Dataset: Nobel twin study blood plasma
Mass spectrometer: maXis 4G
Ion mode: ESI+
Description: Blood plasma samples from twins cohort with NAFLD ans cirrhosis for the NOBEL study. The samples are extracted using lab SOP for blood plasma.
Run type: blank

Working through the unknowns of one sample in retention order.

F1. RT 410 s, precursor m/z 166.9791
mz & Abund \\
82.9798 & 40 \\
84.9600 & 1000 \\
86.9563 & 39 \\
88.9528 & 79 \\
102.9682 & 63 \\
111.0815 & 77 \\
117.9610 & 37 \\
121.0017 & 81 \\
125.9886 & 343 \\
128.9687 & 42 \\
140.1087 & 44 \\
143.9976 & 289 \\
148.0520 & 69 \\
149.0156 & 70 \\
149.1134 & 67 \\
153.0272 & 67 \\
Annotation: Reads as iron adduct ion (FeC6H7O2+).

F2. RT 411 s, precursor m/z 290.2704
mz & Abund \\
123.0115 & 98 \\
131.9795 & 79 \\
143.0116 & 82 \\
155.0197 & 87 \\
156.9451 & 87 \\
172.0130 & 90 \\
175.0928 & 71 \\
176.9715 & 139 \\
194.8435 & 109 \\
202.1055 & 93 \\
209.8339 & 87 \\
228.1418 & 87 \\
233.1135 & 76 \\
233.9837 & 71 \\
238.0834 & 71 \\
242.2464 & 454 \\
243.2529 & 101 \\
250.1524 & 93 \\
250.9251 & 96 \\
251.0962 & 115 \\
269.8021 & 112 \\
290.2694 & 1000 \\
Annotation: Tentative composition C16H36NO3+. This scan alone may not settle the call.

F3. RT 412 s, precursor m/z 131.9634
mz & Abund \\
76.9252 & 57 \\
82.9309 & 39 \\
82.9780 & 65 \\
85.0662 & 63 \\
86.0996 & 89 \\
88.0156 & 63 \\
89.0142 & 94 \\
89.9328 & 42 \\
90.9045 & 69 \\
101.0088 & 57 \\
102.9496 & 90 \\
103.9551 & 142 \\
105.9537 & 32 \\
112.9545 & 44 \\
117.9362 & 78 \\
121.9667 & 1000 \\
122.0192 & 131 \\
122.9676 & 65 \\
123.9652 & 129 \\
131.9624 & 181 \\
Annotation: Reads as inorganic or metal-containing ion.
